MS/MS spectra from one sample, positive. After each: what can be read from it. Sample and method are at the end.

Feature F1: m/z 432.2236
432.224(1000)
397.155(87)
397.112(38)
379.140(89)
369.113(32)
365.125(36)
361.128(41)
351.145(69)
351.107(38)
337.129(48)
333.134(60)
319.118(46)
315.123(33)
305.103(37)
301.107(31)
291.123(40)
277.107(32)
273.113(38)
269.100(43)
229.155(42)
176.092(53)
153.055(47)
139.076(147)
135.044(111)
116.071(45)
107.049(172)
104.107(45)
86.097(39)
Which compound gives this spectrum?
Probably not a sample metabolite as such: calcium adduct ion, CaC14H38N3O9+. Estimated probability 0.56. Retention time: 4.2 min.

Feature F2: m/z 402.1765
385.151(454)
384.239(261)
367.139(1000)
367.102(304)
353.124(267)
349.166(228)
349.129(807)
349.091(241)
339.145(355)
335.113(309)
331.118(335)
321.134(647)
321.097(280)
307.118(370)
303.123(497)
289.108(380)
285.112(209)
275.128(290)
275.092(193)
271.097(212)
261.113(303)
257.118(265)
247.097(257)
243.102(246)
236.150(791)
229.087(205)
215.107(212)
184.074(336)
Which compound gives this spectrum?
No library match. Tentative formulas, best first: C18H28NO9+ (score 0.90, explains 82%). The first would be C18H24O9 as [M+NH4]+. Under C18H28NO9+: fragments: 367.139 C18H23O8+, 353.124 C17H21O8+, 349.129 C18H21O7+, 339.145 C17H23O7+, 335.113 C17H19O7+, 331.118 C18H19O6+, 321.134 C17H21O6+, 321.097 C16H17O7+, 307.118 C16H19O6+, 303.123 C17H19O5+, 289.108 C16H17O5+, 285.112 C17H17O4+, 275.128 C16H19O4+, 275.092 C15H15O5+, 271.097 C16H15O4+, 261.113 C15H17O4+, 257.118 C16H17O3+, 243.102 C15H15O3+, 236.150 C10H22NO5+, 215.107 C14H15O2+. Losses from the precursor: NH3 to 385.151, H2O + NH3 to 367.139. Retention time: 4.2 min.

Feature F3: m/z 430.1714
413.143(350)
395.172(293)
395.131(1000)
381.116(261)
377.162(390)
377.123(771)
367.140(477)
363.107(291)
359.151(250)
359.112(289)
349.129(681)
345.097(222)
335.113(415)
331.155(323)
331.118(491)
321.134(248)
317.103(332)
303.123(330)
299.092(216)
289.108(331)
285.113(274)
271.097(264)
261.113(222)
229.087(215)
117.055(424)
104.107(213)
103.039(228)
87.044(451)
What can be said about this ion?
Composition C19H28NO10+; not identified further. Estimated probability 1.00. Retention time: 4.2 min.
Annotated peaks: 87.044 C4H7O2+; 103.039 C4H7O3+; 117.055 C5H9O3+; 229.087 C14H13O3+; 261.113 C15H17O4+ (C4H11NO6 lost); 271.097 C16H15O4+ (C3H13NO6 lost); 285.113 C17H17O4+ (C2H11NO6 lost); 289.108 C16H17O5+ (C3H11NO5 lost); 299.092 C17H15O5+ (C2H13NO5 lost); 303.123 C17H19O5+ (C2H9NO5 lost); 317.103 C17H17O6+ (C2H11NO4 lost); 321.134 C17H21O6+ (C2H7NO4 lost); 331.118 C18H19O6+ (CH9NO4 lost); 335.113 C17H19O7+ (C2H9NO3 lost); 345.097 C18H17O7+ (CH11NO3 lost); 349.129 C18H21O7+ (CH7NO3 lost); 363.107 C18H19O8+ (CH9NO2 lost); 367.140 C18H23O8+ (CH5NO2 lost); 377.123 C19H21O8+ (2 H2O + NH3 lost)

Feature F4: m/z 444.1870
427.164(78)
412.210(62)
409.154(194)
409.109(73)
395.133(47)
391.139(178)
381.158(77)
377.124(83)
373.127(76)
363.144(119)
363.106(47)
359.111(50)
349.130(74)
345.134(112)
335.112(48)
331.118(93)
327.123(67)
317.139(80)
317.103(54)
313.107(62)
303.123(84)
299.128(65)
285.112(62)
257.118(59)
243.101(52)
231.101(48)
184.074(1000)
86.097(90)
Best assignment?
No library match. Tentative formulas, best first: C20H30NO10+ (score 0.82, explains 69%). Under C20H30NO10+: main product ions: 395.133 C19H23O9+, 391.139 C20H23O8+, 377.124 C19H21O8+, 363.144 C19H23O7+, 345.134 C19H21O6+, 335.112 C17H19O7+, 331.118 C18H19O6+, 327.123 C19H19O5+, 317.139 C18H21O5+, 317.103 C17H17O6+, 313.107 C18H17O5+, 303.123 C17H19O5+, 299.128 C18H19O4+, 285.112 C17H17O4+, 243.101 C15H15O3+, 231.101 C14H15O3+. Retention time: 4.2 min.

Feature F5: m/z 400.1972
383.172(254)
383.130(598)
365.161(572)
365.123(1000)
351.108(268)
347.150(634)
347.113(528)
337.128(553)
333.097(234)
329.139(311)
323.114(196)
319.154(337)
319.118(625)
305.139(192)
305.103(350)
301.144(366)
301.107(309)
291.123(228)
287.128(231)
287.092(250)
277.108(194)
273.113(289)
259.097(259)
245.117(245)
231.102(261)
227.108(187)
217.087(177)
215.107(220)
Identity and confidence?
Likely formula C19H26O8 ([M+NH4]+, ion C19H30NO8+). Estimated probability 0.95. Retention time: 4.3 min.
Annotated peaks: 215.107 C14H15O2+ (C5H15NO6 lost); 217.087 C13H13O3+ (C6H17NO5 lost); 273.113 C16H17O4+ (C3H13NO4 lost); 287.092 C16H15O5+ (C3H15NO3 lost); 287.128 C17H19O4+ (C2H11NO4 lost); 291.123 C16H19O5+ (C3H11NO3 lost); 301.107 C17H17O5+ (C2H13NO3 lost); 301.144 C18H21O4+ (CH9NO4 lost); 305.103 C16H17O6+ (C3H13NO2 lost); 305.139 C17H21O5+ (C2H9NO3 lost); 319.118 C17H19O6+ (C2H11NO2 lost); 319.154 C18H23O5+ (CH7NO3 lost); 329.139 C19H21O5+ (H9NO3 lost); 337.128 C17H21O7+ (C2H9NO lost); 347.150 C19H23O6+ (2 H2O + NH3 lost); 365.161 C19H25O7+ (H2O + NH3 lost)

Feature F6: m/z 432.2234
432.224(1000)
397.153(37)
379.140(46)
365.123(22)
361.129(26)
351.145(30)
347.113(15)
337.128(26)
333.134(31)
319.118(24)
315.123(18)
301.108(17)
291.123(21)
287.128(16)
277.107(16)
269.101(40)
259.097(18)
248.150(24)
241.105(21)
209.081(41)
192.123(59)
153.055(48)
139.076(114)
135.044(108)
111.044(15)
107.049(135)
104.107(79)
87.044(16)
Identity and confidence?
Probably not a sample metabolite as such: calcium adduct ion, CaC14H38N3O9+. Estimated probability 0.56. Retention time: 4.3 min.

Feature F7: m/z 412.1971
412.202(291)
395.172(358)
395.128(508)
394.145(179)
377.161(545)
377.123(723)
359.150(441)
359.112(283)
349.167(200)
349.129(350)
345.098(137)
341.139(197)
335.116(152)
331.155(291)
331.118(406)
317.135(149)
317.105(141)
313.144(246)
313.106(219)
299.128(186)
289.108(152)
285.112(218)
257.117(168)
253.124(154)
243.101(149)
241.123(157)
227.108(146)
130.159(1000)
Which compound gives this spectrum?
Composition C20H30NO8+; not identified further. Retention time: 4.4 min.

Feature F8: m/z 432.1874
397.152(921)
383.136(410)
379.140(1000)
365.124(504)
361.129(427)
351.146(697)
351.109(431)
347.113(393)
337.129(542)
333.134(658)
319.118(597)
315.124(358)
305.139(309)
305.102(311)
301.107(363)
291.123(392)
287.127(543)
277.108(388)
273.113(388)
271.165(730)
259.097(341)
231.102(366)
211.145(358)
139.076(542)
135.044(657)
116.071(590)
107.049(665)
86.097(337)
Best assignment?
Composition C19H30NO10+; not identified further. This scan alone may not settle the call. Estimated probability 0.93. Retention time: 4.5 min.
Annotated peaks: 107.049 C7H7O+; 135.044 C8H7O2+; 139.076 C8H11O2+; 231.102 C14H15O3+; 273.113 C16H17O4+ (C3H13NO6 lost); 291.123 C16H19O5+ (C3H11NO5 lost); 301.107 C17H17O5+ (C2H13NO5 lost); 305.102 C16H17O6+ (C3H13NO4 lost); 305.139 C17H21O5+ (C2H9NO5 lost); 315.124 C18H19O5+ (CH11NO5 lost); 319.118 C17H19O6+ (C2H11NO4 lost); 333.134 C18H21O6+ (CH9NO4 lost); 337.129 C17H21O7+ (C2H9NO3 lost); 347.113 C18H19O7+ (CH11NO3 lost); 351.109 C17H19O8+ (C2H11NO2 lost); 361.129 C19H21O7+ (H9NO3 lost); 365.124 C18H21O8+ (CH9NO2 lost); 379.140 C19H23O8+ (2 H2O + NH3 lost)

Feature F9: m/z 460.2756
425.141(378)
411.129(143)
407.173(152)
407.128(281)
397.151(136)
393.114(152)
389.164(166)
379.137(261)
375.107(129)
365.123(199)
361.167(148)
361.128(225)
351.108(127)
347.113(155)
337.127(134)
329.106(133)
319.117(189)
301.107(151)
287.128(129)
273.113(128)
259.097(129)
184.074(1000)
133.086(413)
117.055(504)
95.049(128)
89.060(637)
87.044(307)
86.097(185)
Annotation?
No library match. No confident formula. Low-mass fragments fit 133.086 C6H13O3+, 117.055 C5H9O3+, 95.049 C6H7O+, 89.060 C4H9O2+, 87.044 C4H7O2+, 86.097 C5H12N+. Retention time: 4.5 min.

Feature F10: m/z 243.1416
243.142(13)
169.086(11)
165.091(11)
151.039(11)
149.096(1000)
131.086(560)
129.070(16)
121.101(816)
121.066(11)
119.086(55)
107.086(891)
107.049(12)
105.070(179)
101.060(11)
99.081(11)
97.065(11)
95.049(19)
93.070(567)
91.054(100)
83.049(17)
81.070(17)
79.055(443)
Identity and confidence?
Best ion formula, uncertain: C13H23O2S+. Estimated probability 0.52. Retention time: 4.5 min.
Annotated peaks: 79.055 C6H7+ (C7H16O2S lost); 91.054 C7H7+ (C6H16O2S lost); 93.070 C7H9+ (C6H14O2S lost); 105.070 C8H9+ (C5H14O2S lost); 107.086 C8H11+ (C5H12O2S lost); 119.086 C9H11+ (C4H12O2S lost); 121.101 C9H13+ (C4H10O2S lost); 131.086 C10H11+ (C3H12O2S lost); 149.096 C10H13O+ (C3H10OS lost); 243.142 C13H23O2S+ precursor

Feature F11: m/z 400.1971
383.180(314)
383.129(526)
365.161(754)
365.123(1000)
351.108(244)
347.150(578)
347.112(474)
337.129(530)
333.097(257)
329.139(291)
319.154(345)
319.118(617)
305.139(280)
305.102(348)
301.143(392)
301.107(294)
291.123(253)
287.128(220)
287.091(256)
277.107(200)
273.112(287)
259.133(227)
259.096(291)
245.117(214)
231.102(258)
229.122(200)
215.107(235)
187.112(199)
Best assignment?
Likely formula C19H26O8 ([M+NH4]+, ion C19H30NO8+). Estimated probability 0.94. Retention time: 4.5 min.
Annotated peaks: 187.112 C13H15O+; 215.107 C14H15O2+ (C5H15NO6 lost); 259.133 C16H19O3+ (C3H11NO5 lost); 273.112 C16H17O4+ (C3H13NO4 lost); 287.091 C16H15O5+ (C3H15NO3 lost); 287.128 C17H19O4+ (C2H11NO4 lost); 291.123 C16H19O5+ (C3H11NO3 lost); 301.107 C17H17O5+ (C2H13NO3 lost); 301.143 C18H21O4+ (CH9NO4 lost); 305.102 C16H17O6+ (C3H13NO2 lost); 305.139 C17H21O5+ (C2H9NO3 lost); 319.118 C17H19O6+ (C2H11NO2 lost); 319.154 C18H23O5+ (CH7NO3 lost); 329.139 C19H21O5+ (H9NO3 lost); 337.129 C17H21O7+ (C2H9NO lost); 347.150 C19H23O6+ (2 H2O + NH3 lost); 365.161 C19H25O7+ (H2O + NH3 lost)

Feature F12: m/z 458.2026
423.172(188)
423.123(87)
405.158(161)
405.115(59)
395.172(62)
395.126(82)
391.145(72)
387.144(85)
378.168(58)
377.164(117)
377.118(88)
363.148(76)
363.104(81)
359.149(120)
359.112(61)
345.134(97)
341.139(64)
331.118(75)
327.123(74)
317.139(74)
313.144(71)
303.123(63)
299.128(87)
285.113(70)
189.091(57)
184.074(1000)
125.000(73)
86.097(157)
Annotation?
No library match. No confident formula. Low-mass fragments fit 86.097 C5H12N+. Retention time: 4.6 min.

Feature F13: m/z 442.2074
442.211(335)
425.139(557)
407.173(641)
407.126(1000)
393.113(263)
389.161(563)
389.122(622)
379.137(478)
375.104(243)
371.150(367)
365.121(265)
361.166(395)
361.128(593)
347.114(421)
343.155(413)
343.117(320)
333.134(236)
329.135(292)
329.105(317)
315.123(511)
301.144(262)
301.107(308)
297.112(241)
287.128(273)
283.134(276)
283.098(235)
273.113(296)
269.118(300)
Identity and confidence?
Composition C21H32NO9+; not identified further. This scan alone may not settle the call. Retention time: 4.6 min.

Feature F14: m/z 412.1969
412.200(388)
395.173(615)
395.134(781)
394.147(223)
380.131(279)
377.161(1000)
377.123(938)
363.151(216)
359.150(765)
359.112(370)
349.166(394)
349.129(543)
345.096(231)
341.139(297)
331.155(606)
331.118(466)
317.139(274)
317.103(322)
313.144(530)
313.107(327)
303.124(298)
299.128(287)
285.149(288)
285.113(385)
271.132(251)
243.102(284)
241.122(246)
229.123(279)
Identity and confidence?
Likely formula C20H26O8 ([M+NH4]+, ion C20H30NO8+). Retention time: 4.6 min.

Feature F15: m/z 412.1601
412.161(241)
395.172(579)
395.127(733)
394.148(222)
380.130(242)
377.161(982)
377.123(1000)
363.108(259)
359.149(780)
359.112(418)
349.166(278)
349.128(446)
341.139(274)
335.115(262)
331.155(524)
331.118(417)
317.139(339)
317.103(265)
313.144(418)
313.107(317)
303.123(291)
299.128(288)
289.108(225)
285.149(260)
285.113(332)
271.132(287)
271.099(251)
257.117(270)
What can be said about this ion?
Likely formula C19H22O9 ([M+NH4]+, ion C19H26NO9+). Estimated probability 0.89. Retention time: 4.6 min.
Annotated peaks: 257.117 C16H17O3+ (C3H9NO6 lost); 271.132 C17H19O3+ (C2H7NO6 lost); 285.113 C17H17O4+ (C2H9NO5 lost); 285.149 C18H21O3+ (CH5NO6 lost); 289.108 C16H17O5+ (C3H9NO4 lost); 299.128 C18H19O4+ (CH7NO5 lost); 303.123 C17H19O5+ (C2H7NO4 lost); 313.107 C18H17O5+ (CH9NO4 lost); 317.139 C18H21O5+ (CH5NO4 lost); 331.118 C18H19O6+ (CH7NO3 lost); 349.128 C18H21O7+ (CH5NO2 lost); 359.112 C19H19O7+ (2 H2O + NH3 lost); 363.108 C18H19O8+ (CH7NO lost); 377.123 C19H21O8+ (H2O + NH3 lost); 412.161 C19H26NO9+ precursor

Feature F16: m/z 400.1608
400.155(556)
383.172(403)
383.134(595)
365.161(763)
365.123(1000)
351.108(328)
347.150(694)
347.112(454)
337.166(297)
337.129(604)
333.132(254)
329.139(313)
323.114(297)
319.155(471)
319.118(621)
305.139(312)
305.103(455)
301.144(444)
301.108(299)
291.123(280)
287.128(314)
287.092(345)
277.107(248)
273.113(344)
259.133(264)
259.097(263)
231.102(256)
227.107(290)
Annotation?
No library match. No confident formula. Losses from the precursor: NH3 to 383.134, H2O + NH3 to 365.123. Retention time: 4.6 min.

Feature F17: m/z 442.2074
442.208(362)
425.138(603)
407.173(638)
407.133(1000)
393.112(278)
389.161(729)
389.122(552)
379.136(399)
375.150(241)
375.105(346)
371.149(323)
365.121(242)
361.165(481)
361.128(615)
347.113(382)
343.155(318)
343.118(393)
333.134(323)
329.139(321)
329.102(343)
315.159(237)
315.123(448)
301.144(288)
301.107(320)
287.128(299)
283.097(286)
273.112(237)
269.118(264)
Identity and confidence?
Likely formula C21H28O9 ([M+NH4]+, ion C21H32NO9+). Estimated probability 0.91. Retention time: 4.7 min.
Annotated peaks: 301.144 C18H21O4+ (C3H11NO5 lost); 315.123 C18H19O5+ (C3H13NO4 lost); 315.159 C19H23O4+ (C2H9NO5 lost); 329.102 C18H17O6+ (C3H15NO3 lost); 329.139 C19H21O5+ (C2H11NO4 lost); 333.134 C18H21O6+ (C3H11NO3 lost); 343.118 C19H19O6+ (C2H13NO3 lost); 343.155 C20H23O5+ (CH9NO4 lost); 347.113 C18H19O7+ (C3H13NO2 lost); 361.128 C19H21O7+ (C2H11NO2 lost); 361.165 C20H25O6+ (CH7NO3 lost); 371.149 C21H23O6+ (H9NO3 lost); 389.161 C21H25O7+ (2 H2O + NH3 lost); 442.208 C21H32NO9+ precursor

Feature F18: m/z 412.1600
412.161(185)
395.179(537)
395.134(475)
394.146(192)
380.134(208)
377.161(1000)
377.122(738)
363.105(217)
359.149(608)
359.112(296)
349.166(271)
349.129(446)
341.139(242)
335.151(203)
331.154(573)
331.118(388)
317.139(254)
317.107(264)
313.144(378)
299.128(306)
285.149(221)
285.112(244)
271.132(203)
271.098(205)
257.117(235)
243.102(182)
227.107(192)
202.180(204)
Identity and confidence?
Composition C19H26NO9+; not identified further. Estimated probability 0.94. Retention time: 4.8 min.
Annotated peaks: 227.107 C15H15O2+ (C4H11NO7 lost); 243.102 C15H15O3+ (C4H11NO6 lost); 257.117 C16H17O3+ (C3H9NO6 lost); 271.098 C16H15O4+ (C3H11NO5 lost); 285.112 C17H17O4+ (C2H9NO5 lost); 285.149 C18H21O3+ (CH5NO6 lost); 299.128 C18H19O4+ (CH7NO5 lost); 317.139 C18H21O5+ (CH5NO4 lost); 331.118 C18H19O6+ (CH7NO3 lost); 349.129 C18H21O7+ (CH5NO2 lost); 359.112 C19H19O7+ (2 H2O + NH3 lost); 380.134 C18H22NO8+ (CH4O lost); 395.134 C19H23O9+ (NH3 lost); 412.161 C19H26NO9+ precursor

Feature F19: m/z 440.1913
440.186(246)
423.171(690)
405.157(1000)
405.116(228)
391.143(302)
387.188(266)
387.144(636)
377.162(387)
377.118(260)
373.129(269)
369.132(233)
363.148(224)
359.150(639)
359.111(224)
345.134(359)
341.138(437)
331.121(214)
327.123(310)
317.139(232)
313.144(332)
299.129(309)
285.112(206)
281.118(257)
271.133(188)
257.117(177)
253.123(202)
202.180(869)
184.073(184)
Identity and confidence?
Composition C21H30NO9+; not identified further. Estimated probability 0.99. Retention time: 4.8 min.
Annotated peaks: 184.073 C9H12O4+•; 202.180 C11H24NO2+; 257.117 C16H17O3+ (C5H13NO6 lost); 271.133 C17H19O3+ (C4H11NO6 lost); 281.118 C18H17O3+ (C3H13NO6 lost); 299.129 C18H19O4+ (C3H11NO5 lost); 313.144 C19H21O4+ (C2H9NO5 lost); 317.139 C18H21O5+ (C3H9NO4 lost); 327.123 C19H19O5+ (C2H11NO4 lost); 341.138 C20H21O5+ (CH9NO4 lost); 345.134 C19H21O6+ (C2H9NO3 lost); 359.150 C20H23O6+ (CH7NO3 lost); 373.129 C20H21O7+ (CH9NO2 lost); 387.144 C21H23O7+ (2 H2O + NH3 lost); 387.188 C18H29NO8+•

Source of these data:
Source given for the study: Ocean Environmental Samples
Mass spectrometer: Q Exactive
Study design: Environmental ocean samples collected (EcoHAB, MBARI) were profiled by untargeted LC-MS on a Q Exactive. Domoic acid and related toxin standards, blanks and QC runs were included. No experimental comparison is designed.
This injection: method: Q Exactive
Title: 220420 EcoHABMBARI0421 EnvMetabOrbi
Keywords: Ocean
